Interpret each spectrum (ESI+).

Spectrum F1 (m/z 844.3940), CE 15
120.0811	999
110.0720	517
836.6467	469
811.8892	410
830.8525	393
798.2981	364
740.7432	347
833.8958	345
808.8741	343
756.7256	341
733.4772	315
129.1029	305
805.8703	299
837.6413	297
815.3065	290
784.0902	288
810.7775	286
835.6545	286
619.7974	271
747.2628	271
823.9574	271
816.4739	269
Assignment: Fragments with one fitting formula: 129.1029 C6H13N2O+, 120.0811 C8H10N+. Commonly read as 120.0811 (phenylalanine immonium), though other structures fit. The spectrum may be mixed. Retention 842 s.

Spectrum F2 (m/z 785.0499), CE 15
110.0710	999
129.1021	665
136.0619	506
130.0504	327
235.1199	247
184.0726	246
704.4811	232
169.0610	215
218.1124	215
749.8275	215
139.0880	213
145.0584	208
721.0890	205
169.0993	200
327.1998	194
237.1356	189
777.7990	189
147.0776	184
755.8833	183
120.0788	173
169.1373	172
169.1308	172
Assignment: Fragments with one fitting formula: 130.0504 C5H8NO3+, 110.0710 C5H8N3+. Commonly read as 110.0710 (histidine immonium), though other structures fit. The spectrum may be mixed. Retention 821 s.

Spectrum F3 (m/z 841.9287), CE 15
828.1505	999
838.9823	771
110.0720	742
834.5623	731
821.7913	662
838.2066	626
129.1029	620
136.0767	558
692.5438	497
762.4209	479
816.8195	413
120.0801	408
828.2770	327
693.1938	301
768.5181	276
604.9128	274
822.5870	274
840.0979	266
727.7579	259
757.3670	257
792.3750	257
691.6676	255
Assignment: Fragments with one fitting formula: 136.0767 C8H10NO+, 129.1029 C6H13N2O+. Commonly read as 136.0767 (tyrosine immonium), though other structures fit. The spectrum may be mixed. Retention 859 s.

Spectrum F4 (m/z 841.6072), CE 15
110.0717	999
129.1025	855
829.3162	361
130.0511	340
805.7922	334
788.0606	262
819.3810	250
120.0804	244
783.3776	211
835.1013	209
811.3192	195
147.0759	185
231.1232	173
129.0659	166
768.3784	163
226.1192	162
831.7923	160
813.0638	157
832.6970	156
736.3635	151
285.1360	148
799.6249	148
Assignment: Fragments with one fitting formula: 147.0759 C5H11N2O3+, 120.0804 C8H10N+. Commonly read as 120.0804 (phenylalanine immonium), though other structures fit. The spectrum may be mixed. Retention 825 s.

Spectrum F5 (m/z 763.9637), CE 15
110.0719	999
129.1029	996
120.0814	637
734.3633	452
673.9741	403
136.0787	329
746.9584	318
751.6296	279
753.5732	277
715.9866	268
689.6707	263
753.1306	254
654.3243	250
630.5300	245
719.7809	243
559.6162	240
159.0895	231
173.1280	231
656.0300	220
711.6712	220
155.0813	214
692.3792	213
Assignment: Fragments with one fitting formula: 129.1029 C6H13N2O+, 120.0814 C8H10N+. Commonly read as 120.0814 (phenylalanine immonium), though other structures fit. The spectrum may be mixed. Retention 860 s.

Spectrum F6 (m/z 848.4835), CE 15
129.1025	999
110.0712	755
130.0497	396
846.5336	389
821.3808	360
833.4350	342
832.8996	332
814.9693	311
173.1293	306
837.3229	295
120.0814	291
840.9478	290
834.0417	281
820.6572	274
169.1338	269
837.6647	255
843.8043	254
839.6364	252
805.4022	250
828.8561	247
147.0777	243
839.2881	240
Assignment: Fragments with one fitting formula: 130.0497 C5H8NO3+, 120.0814 C8H10N+. Commonly read as 120.0814 (phenylalanine immonium), though other structures fit. The spectrum may be mixed. Retention 843 s.

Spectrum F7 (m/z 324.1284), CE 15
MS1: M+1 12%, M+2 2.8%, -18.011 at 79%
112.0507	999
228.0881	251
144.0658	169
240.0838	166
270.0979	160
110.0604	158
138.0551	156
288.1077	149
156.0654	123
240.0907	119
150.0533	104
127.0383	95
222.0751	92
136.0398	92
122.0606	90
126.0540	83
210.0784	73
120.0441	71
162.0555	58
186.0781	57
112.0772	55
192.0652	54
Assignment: Ion formula C12H22NO9+; adduct and structure open. Estimated probability 0.97. Retention 722 s.
Annotated peaks: m/z 288.1077 C12H18NO7+ (loss of 2 H2O); m/z 270.0979 C12H16NO6+ (loss of 3 H2O); m/z 228.0881 C10H14NO5+ (loss of C2H8O4); m/z 222.0751 C11H12NO4+; m/z 192.0652 C10H10NO3+; m/z 162.0555 C9H8NO2+; m/z 156.0654 C7H10NO3+; m/z 144.0658 C6H10NO3+; m/z 138.0551 C7H8NO2+; m/z 136.0398 C7H6NO2+; m/z 127.0383 C6H7O3+; m/z 126.0540 C6H8NO2+; m/z 122.0606 C7H8NO+; m/z 120.0441 C7H6NO+; m/z 110.0604 C6H8NO+

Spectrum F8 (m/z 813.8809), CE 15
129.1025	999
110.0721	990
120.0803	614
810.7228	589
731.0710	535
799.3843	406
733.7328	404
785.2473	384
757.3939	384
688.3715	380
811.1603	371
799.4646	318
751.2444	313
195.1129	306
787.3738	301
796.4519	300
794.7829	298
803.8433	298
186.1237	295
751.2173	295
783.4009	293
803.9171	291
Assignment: Fragments with one fitting formula: 120.0803 C8H10N+. Commonly read as 120.0803 (phenylalanine immonium), though other structures fit. The spectrum may be mixed. Retention 854 s.

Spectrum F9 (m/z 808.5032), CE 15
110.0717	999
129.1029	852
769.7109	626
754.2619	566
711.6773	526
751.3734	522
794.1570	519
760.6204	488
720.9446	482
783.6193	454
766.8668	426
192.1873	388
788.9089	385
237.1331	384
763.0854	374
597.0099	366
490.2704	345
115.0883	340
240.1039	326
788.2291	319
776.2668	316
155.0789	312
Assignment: Tentative composition C42H76NNaO10P+. Another ion of the same compound would help confirm this. The spectrum may be mixed. Retention 875 s.

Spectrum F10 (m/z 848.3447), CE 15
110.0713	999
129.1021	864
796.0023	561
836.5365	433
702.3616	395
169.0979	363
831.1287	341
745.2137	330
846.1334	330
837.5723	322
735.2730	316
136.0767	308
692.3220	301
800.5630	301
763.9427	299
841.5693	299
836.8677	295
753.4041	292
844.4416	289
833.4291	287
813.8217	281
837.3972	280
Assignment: Fragments with one fitting formula: 136.0767 C8H10NO+. Commonly read as 136.0767 (tyrosine immonium), though other structures fit. The spectrum may be mixed. Retention 860 s.

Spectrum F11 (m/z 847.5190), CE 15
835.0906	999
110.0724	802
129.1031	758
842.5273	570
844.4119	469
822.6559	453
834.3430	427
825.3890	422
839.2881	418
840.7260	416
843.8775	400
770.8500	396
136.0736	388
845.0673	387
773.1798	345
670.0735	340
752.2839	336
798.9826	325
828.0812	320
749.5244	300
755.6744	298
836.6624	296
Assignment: Fragments with one fitting formula: 129.1031 C6H13N2O+. The spectrum may be mixed. Retention 845 s.

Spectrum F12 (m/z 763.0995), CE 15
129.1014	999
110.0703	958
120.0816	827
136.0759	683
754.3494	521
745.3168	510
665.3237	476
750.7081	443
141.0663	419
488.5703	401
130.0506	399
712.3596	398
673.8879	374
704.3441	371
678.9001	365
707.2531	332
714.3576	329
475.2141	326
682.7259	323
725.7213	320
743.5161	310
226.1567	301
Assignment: Fragments with one fitting formula: 130.0506 C5H8NO3+, 120.0816 C8H10N+. Commonly read as 120.0816 (phenylalanine immonium), though other structures fit. The spectrum may be mixed. Retention 881 s.

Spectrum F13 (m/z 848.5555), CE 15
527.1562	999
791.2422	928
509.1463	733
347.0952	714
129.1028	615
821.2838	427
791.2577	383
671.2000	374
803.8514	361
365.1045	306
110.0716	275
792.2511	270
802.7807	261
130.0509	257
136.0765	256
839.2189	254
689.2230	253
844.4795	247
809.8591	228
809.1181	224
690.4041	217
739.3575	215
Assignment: Tentative composition C46H84KNO8P+. Another ion of the same compound would help confirm this. Some main peaks are unassigned, so the spectrum may be mixed. The spectrum may be mixed. Retention 878 s.

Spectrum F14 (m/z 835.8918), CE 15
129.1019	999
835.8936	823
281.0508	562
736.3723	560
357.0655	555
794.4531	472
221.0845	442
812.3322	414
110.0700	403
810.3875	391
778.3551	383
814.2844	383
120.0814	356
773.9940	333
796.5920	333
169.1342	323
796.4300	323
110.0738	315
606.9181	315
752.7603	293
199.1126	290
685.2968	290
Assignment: Fragments with one fitting formula: 169.1342 C9H17N2O+, 120.0814 C8H10N+. Commonly read as 120.0814 (phenylalanine immonium), though other structures fit. The spectrum may be mixed. Retention 809 s.

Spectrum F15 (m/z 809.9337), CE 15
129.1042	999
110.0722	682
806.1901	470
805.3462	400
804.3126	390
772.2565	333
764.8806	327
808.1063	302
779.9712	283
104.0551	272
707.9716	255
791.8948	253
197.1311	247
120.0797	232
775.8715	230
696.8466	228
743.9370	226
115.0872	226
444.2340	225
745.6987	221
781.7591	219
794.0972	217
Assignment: Precursor loses C2H7N to 764.8806. Fragments with one fitting formula: 115.0872 C5H11N2O+. The spectrum may be mixed. Retention 859 s.

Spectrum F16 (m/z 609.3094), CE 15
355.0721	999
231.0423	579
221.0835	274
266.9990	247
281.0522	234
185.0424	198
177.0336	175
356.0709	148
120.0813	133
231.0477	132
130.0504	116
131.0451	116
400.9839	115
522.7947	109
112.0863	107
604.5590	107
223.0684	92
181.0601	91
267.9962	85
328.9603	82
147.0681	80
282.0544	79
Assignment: Fragments with one fitting formula: 130.0504 C5H8NO3+, 120.0813 C8H10N+. The spectrum may be mixed. Retention 796 s.

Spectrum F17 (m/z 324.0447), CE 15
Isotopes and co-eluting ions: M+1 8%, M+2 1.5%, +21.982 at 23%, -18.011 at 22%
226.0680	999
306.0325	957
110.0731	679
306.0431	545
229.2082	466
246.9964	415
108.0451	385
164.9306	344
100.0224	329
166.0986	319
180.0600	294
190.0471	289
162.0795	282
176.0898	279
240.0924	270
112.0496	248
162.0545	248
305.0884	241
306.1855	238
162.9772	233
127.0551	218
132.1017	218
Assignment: Tentative composition C8H16NNaO9P+. Retention 706 s.

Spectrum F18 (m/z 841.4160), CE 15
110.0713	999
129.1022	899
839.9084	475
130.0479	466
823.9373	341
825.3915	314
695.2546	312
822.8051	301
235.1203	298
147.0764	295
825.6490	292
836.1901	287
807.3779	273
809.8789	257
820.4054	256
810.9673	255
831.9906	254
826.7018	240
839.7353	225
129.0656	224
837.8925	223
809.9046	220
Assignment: Fragments with one fitting formula: 147.0764 C5H11N2O3+, 129.0656 C5H9N2O2+. The spectrum may be mixed. Retention 822 s.

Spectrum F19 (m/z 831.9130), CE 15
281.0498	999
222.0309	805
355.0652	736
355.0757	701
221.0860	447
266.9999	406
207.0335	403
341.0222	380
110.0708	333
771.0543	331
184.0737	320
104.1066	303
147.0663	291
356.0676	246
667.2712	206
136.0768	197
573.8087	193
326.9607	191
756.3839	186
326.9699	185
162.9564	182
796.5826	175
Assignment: Fragments with one fitting formula: 136.0768 C8H10NO+, 110.0708 C5H8N3+, 104.1066 C5H14NO+. Commonly read as 136.0768 (tyrosine immonium), 110.0708 (histidine immonium), 104.1066 (choline), though other structures fit. The spectrum may be mixed. Retention 775 s.

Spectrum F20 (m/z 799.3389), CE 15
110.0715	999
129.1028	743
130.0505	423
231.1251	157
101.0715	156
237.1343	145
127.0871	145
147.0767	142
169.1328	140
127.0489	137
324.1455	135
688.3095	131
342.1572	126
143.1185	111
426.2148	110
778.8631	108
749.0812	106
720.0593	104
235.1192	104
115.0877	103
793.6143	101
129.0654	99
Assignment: Likely multiply charged ion. Another ion of the same compound would help confirm this. Estimated probability 0.90. The spectrum may be mixed. Retention 834 s.

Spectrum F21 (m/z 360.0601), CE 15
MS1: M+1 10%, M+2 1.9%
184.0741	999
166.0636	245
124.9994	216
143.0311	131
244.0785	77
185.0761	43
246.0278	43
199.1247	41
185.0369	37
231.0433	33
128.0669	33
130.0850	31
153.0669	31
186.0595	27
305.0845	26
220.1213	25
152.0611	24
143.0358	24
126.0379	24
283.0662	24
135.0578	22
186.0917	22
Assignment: Not annotated. Retention 714 s.

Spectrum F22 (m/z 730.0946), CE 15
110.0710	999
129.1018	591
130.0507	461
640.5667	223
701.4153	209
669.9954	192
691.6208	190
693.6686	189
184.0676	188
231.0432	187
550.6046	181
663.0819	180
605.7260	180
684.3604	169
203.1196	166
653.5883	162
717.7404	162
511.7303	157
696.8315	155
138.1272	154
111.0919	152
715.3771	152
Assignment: Fragments with one fitting formula: 138.1272 C9H16N+, 130.0507 C5H8NO3+, 111.0919 C6H11N2+. The spectrum may be mixed. Retention 838 s.

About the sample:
MS platform: Waters SYNAPT G2-S
